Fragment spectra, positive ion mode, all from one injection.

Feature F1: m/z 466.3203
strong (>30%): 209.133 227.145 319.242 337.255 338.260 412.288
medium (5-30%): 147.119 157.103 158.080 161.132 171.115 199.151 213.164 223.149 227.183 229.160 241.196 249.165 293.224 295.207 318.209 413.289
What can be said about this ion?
[M+H]+ of C26H43NO6, probably glycocholic acid, CC(CCC(=O)NCC(=O)O)C1CCC2C3C(O)CC4CC(O)CCC4(C)C3CC(O)C12C. Elutes at 282 s.

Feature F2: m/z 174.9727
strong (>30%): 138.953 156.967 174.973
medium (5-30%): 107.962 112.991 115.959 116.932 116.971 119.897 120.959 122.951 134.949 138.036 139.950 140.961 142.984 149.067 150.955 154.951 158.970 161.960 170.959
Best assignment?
Likely inorganic or metal-containing ion. Elutes at 285 s.

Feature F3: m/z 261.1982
strong (>30%): 205.135 [C12H17N2O+] 261.198 [C16H25N2O+ (precursor)]
medium (5-30%): 121.066 [C8H9O+] 122.075 135.082 [C9H11O+] 136.088 [C9H12O+•] 147.119 149.095 160.085 161.095 173.135 177.130 191.144 [C13H19O+] 200.928 206.137 217.136 [C13H17N2O+] 218.143 218.939 220.937 231.150 [C14H19N2O+] 236.947 245.168
What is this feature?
[M+H]+ of C16H24N2O; best candidate, uncertain: Oxymetazoline, Cc1cc(C(C)(C)C)c(O)c(C)c1CC1=NCCN1. Class: Benzene and substituted derivatives. Elutes at 237 s.
Candidates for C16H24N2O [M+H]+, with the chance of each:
  Oxymetazoline, Cc1cc(C(C)(C)C)c(O)c(C)c1CC1=NCCN1, p=0.62
  Cc1cc(CC(C)C)c(O)c(C)c1CC1=NCCN1, p=0.04
  not listed, p=0.34

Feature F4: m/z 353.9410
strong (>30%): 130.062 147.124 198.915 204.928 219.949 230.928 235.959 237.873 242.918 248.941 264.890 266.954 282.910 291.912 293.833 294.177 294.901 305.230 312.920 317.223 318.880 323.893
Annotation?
Likely inorganic or metal-containing ion. Elutes at 281 s.

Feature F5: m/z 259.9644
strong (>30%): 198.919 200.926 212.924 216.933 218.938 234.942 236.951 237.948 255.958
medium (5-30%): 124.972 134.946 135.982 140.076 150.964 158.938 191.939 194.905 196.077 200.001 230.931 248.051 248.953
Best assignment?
Likely inorganic or metal-containing ion. Elutes at 283 s.

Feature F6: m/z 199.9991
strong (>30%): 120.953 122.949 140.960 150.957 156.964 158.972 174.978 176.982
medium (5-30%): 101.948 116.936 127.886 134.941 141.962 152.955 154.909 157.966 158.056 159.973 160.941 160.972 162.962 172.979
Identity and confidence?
Likely inorganic or metal-containing ion. Elutes at 261 s.

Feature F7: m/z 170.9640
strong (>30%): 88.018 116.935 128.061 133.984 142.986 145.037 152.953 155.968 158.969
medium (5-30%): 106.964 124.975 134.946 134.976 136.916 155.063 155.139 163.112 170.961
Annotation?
Likely inorganic or metal-containing ion. Elutes at 267 s.

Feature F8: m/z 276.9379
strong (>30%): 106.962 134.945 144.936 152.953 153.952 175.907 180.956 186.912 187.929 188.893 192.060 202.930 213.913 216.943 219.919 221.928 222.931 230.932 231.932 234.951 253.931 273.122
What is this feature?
Likely inorganic or metal-containing ion. Elutes at 269 s.

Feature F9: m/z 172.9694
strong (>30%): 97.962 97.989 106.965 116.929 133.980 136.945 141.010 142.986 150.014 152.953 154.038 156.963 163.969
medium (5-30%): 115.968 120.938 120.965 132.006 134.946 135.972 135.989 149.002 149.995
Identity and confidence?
Likely inorganic or metal-containing ion. Elutes at 237 s.

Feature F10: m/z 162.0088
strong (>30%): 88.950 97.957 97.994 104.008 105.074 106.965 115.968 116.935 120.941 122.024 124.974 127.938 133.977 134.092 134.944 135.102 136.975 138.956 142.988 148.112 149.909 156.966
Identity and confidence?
Likely inorganic or metal-containing ion. Elutes at 265 s.

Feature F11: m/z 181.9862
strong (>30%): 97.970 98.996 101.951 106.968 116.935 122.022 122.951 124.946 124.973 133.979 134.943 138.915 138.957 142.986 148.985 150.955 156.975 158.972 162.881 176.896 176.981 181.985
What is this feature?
Likely inorganic or metal-containing ion. Elutes at 264 s.

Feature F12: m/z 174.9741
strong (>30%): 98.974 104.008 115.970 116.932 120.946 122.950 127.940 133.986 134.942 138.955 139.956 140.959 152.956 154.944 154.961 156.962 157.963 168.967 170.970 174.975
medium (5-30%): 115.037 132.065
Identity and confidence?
Likely inorganic or metal-containing ion. Elutes at 265 s.

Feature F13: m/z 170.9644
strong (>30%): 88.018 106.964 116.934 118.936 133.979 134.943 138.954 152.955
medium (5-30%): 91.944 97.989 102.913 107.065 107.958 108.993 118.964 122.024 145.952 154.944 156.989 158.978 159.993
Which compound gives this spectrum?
Likely inorganic or metal-containing ion. Elutes at 234 s.

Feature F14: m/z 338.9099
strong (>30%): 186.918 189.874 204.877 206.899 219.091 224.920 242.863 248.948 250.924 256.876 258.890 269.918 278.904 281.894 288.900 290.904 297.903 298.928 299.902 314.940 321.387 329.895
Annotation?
Likely inorganic or metal-containing ion. Elutes at 288 s.

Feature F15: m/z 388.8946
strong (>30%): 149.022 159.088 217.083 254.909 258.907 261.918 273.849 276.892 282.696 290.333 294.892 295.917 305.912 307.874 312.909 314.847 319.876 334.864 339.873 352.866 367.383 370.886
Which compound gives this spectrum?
Likely inorganic or metal-containing ion. Elutes at 275 s.

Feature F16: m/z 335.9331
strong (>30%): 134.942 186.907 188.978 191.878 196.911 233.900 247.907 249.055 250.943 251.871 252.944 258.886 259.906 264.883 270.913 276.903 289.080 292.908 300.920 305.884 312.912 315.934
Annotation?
Likely inorganic or metal-containing ion. Elutes at 280 s.

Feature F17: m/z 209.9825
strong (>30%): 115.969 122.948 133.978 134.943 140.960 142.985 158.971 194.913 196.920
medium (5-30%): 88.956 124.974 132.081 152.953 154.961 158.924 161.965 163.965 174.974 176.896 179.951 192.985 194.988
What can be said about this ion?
Likely inorganic or metal-containing ion. Elutes at 234 s.

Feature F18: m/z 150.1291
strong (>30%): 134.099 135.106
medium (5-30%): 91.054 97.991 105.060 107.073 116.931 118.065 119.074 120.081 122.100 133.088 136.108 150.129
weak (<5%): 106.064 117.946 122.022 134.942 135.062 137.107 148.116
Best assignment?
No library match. No formula scored well. Elutes at 270 s.

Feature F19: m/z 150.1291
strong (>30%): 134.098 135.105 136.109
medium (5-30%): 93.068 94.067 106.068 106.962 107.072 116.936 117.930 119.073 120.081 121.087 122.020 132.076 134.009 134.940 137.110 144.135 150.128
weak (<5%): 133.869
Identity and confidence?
Ion formula probably C10H16N+. The call may need more than this one scan. Elutes at 238 s.

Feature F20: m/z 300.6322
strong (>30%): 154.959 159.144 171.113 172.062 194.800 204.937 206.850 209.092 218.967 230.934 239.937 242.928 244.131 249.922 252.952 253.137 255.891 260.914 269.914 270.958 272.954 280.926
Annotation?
Likely inorganic or metal-containing ion. Elutes at 283 s.

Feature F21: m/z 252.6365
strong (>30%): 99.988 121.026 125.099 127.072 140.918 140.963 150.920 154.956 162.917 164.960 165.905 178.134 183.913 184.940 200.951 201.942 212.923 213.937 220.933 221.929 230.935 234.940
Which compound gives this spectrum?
Likely inorganic or metal-containing ion. Elutes at 283 s.

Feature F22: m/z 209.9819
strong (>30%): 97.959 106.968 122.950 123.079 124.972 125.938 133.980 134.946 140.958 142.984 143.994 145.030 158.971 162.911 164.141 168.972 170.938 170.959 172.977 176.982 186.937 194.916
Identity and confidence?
Likely inorganic or metal-containing ion. Elutes at 270 s.

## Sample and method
Organism: Homo sapiens
Acquired on: maXis
Preparation in this study: Mucus samples analysed by UPLC-MS/MS on a maXis QTOF instrument.
Sample: material: lung mucus (sputum)
Study: CF sinusitis samples
